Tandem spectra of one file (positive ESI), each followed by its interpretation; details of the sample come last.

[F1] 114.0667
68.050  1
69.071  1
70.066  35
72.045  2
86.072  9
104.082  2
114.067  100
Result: The ion is C4H8N3O+. tR 87 s.

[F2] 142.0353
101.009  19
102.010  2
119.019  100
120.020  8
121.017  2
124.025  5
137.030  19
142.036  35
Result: Probably not a sample metabolite as such: magnesium adduct ion, MgC4H8NO3+. tR 65 s.

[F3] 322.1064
58.996  5 = C2H3S+
76.023  100 = C2H6NS+
84.045  19 = C4H6NO+
90.056  30 = C3H8NO2+
92.042  5
109.029  10 = C6H5O2+
127.039  6 = C6H7O3+ loss of C5H13N3O3S
130.033  26 = C5H8NOS+ loss of C6H12N2O5
130.050  18 = C5H8NO3+ loss of C6H12N2O3S
158.027  10 = C6H8NO2S+ loss of C5H12N2O4
176.038  33 = C6H10NO3S+ loss of C5H10N2O3
193.065  31 = C6H13N2O3S+ loss of C5H7NO3
207.006  10
233.059  15 = C8H13N2O4S+ loss of C3H7NO2
Result: Tentatively COC(=O)CNC(=O)C(CS)NC(=O)CCC(N)C(=O)O or a related isomer (C11H19N3O6S, [M+H]+). Class: Carboxylic acids and derivatives. tR 105 s.
Structure candidates for C11H19N3O6S [M+H]+, most likely first: 60% COC(=O)CNC(=O)C(CS)NC(=O)CCC(N)C(=O)O; 40% none of these

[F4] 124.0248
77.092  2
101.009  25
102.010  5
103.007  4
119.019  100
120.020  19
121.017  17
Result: Probably not a sample metabolite as such: magnesium adduct ion, MgC4H6NO2+. This scan alone may not settle the call. tR 83 s.

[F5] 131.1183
56.050  4 = C3H6N+ loss of C3H9NO
72.045  12 = C3H6NO+ loss of C3H9N
72.082  45 = C4H10N+ loss of C2H5NO
74.097  4
84.045  100
84.082  12 = C5H10N+ loss of CH5NO
85.029  4
85.049  5
86.097  30 = C5H12N+ loss of CH3NO
90.056  23
114.092  90 = C6H12NO+ loss of NH3
115.095  2
131.118  14 = precursor
Result: The ion is C6H15N2O+. This scan alone may not settle the call. tR 101 s.

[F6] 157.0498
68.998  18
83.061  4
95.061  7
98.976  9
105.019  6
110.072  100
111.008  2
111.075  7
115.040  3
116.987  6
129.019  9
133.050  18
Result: Ion formula probably C7H9O4+. May be an in-source fragment. Some main peaks are unassigned, so the spectrum may be mixed. tR 91 s.

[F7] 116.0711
55.055  3
56.966  5
70.066  100 = C4H8N+ loss of CH2O2
71.069  4
72.082  38 = C4H10N+ loss of CO2
84.045  3
88.077  6 = C4H10NO+ loss of CO
98.976  9
100.113  8
114.067  21
114.092  10
116.071  27 = precursor
Result: Tentatively Proline, O=C(O)C1CCCN1 or a related isomer (C5H9NO2, [M+H]+). Class: Carboxylic acids and derivatives. tR 101 s.
Structure candidates for C5H9NO2 [M+H]+, most likely first: 47% Proline, O=C(O)C1CCCN1; 53% none of these

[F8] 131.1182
56.051  2
72.045  9 = C3H6NO+ loss of C3H9N
72.082  40 = C4H10N+ loss of C2H5NO
84.045  100
84.082  10 = C5H10N+ loss of CH5NO
85.029  4
85.049  6
86.097  17 = C5H12N+ loss of CH3NO
90.056  15
114.092  78 = C6H12NO+ loss of NH3
115.095  3
131.119  11 = precursor
Result: Tentatively N-acetylputrescine, CC(=O)NCCCCN (C6H14N2O, [M+H]+). tR 91 s.
Structure candidates for C6H14N2O [M+H]+, most likely first: 61% N-acetylputrescine, CC(=O)NCCCCN; 39% none of these

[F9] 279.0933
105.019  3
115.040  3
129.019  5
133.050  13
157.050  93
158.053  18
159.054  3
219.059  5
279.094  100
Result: Ion formula probably C18H16OP+. Some main peaks are unassigned, so the spectrum may be mixed. tR 14 s.

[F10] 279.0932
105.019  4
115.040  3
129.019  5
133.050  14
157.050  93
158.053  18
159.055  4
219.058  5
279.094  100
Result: Ion formula probably C18H16OP+. Some main peaks are unassigned, so the spectrum may be mixed. tR 59 s.

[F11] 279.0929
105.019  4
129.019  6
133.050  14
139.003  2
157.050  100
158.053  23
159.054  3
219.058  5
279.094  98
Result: Ion formula probably C18H16OP+. Some main peaks are unassigned, so the spectrum may be mixed. tR 104 s.

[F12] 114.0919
55.055  4 = C4H7+ loss of C2H5NO
60.045  11 = C2H6NO+ loss of C4H6
70.066  6 = C4H8N+ loss of C2H4O
72.045  21 = C3H6NO+ loss of C3H6
72.082  26 = C4H10N+ loss of C2H2O
86.072  2
114.092  100 = precursor
Result: Ion C6H12NO+, likely [M+H]+ of C6H11NO; structure open. tR 105 s.
Structure candidates, most likely first: 6% N-acetylpyrrolidine, CC(=O)N1CCCC1 as [M+H]+; 4% N-(4-hydroxybutyl)acetamide, CC(=O)NCCCCO as [M+H-H2O]+; 90% none of these

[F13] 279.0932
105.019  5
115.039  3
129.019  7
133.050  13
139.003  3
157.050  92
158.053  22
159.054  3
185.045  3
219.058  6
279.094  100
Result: Ion formula probably C18H16OP+. Some main peaks are unassigned, so the spectrum may be mixed. tR 47 s.

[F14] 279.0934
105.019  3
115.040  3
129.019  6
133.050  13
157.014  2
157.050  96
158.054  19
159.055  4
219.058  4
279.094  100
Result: Ion formula probably C18H16OP+. Some main peaks are unassigned, so the spectrum may be mixed. tR 92 s.

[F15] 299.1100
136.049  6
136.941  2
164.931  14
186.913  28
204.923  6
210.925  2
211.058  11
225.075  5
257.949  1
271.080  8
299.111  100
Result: The ion is C12H20NaO7+. tR 69 s.

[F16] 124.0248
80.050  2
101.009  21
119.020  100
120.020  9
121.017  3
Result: Probably not a sample metabolite as such: magnesium adduct ion, MgC4H6NO2+. This scan alone may not settle the call. tR 65 s.

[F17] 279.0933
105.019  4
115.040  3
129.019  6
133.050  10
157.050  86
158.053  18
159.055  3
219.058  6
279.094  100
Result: Ion formula probably C18H16OP+. Some main peaks are unassigned, so the spectrum may be mixed. tR 36 s.

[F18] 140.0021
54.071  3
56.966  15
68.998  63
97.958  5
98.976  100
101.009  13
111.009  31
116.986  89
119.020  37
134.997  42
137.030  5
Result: Reads as inorganic or metal-containing ion. This scan alone may not settle the call. tR 98 s.

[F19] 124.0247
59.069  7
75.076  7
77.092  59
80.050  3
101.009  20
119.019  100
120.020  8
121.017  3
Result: Probably not a sample metabolite as such: magnesium adduct ion, MgC4H6NO2+. This scan alone may not settle the call. tR 93 s.

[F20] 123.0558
78.035  1 = C5H4N+ loss of CH3NO
80.050  12 = C5H6N+ loss of HNCO
81.054  1
96.045  4 = C5H6NO+ loss of HCN
106.029  1 = C6H4NO+ loss of NH3
119.019  1
123.056  100 = precursor
Result: Likely Nicotinamide, NC(=O)c1cccnc1 (C6H6N2O, [M+H]+). tR 109 s.
Structure candidates for C6H6N2O [M+H]+, most likely first: 90% Nicotinamide, NC(=O)c1cccnc1; 10% none of these

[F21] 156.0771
68.998  37 = C3HO2+ loss of C3H9N3
87.008  3
95.061  7 = C5H7N2+ loss of CH3NO2
98.976  3
105.019  10
110.072  100 = C5H8N3+ histidine immonium
111.008  4
111.075  4
115.040  5
129.019  18
133.050  38
156.077  22 = precursor
Result: Likely histidine, NC(Cc1c[nH]cn1)C(=O)O (C6H9N3O2, [M+H]+). Class: Carboxylic acids and derivatives. tR 100 s.
Structure candidates for C6H9N3O2 [M+H]+, most likely first: 85% histidine, NC(Cc1c[nH]cn1)C(=O)O; 4% [2-amino-2-(1H-imidazol-5-yl)ethyl] formate, NC(COC=O)c1cnc[nH]1; 11% none of these

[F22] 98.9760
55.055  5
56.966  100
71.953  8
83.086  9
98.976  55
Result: Reads as inorganic or metal-containing ion. tR 96 s.

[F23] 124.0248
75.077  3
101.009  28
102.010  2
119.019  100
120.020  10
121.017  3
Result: Probably not a sample metabolite as such: magnesium adduct ion, MgC4H6NO2+. This scan alone may not settle the call. tR 83 s.

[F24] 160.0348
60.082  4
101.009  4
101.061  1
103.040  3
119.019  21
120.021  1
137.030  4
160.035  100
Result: No formula scored well. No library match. tR 79 s.

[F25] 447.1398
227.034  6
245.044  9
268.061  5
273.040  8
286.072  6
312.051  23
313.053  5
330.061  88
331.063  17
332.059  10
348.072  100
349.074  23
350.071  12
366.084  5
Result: Ranked ion formulas (unconfirmed): C21H23N2O9+ (score 0.31, explains 90%). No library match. tR 84 s.

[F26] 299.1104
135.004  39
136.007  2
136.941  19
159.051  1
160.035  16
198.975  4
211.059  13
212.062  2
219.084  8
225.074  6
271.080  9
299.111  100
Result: The ion is C12H20NaO7+. tR 80 s.

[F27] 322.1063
76.023  100 = C2H6NS+
84.045  21 = C4H6NO+
90.056  34 = C3H8NO2+
109.029  6 = C6H5O2+
127.039  6 = C6H7O3+ loss of C5H13N3O3S
130.033  21 = C5H8NOS+ loss of C6H12N2O5
130.051  27 = C5H8NO3+ loss of C6H12N2O3S
158.027  5 = C6H8NO2S+ loss of C5H12N2O4
176.038  28 = C6H10NO3S+ loss of C5H10N2O3
177.033  5 = C5H9N2O3S+ loss of C6H11NO3
181.062  7 = C8H9N2O3+ loss of C3H11NO3S
193.065  31 = C6H13N2O3S+ loss of C5H7NO3
207.006  6
233.059  17 = C8H13N2O4S+ loss of C3H7NO2
Result: Tentatively COC(=O)CNC(=O)C(CS)NC(=O)CCC(N)C(=O)O or a related isomer (C11H19N3O6S, [M+H]+). Class: Carboxylic acids and derivatives. tR 93 s.
Structure candidates for C11H19N3O6S [M+H]+, most likely first: 59% COC(=O)CNC(=O)C(CS)NC(=O)CCC(N)C(=O)O; 41% none of these

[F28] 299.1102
92.043  3
193.109  4 = C8H17O5+ loss of C4H3NaO2
199.811  3
211.058  15 = C8H12NaO5+ loss of C4H8O2
239.115  19 = C9H19O7+ loss of C3HNa
271.081  5 = C10H16NaO7+ loss of C2H4
299.111  100 = precursor
Result: Tentatively Triethyl citrate, CCOC(=O)CC(O)(CC(=O)OCC)C(=O)OCC (C12H20O7, [M+Na]+). Class: Carboxylic acids and derivatives. tR 91 s.
Structure candidates for C12H20O7 [M+Na]+, most likely first: 62% Triethyl citrate, CCOC(=O)CC(O)(CC(=O)OCC)C(=O)OCC; 38% none of these

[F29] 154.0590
90.095  5
95.061  4
110.072  63
136.049  100 = C4H7N3NaO+ loss of H2O
154.059  5 = precursor
Result: Ion formula probably C4H9N3NaO2+. This scan alone may not settle the call. tR 78 s.
Structure candidates for C4H9N3O2 [M+Na]+, most likely first: 28% Creatine, CN(CC(=O)O)C(=N)N; 72% none of these

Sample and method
Organism or sample type: Homo sapiens
Instrument: Q Exactive
Material: cultured cells
Dataset: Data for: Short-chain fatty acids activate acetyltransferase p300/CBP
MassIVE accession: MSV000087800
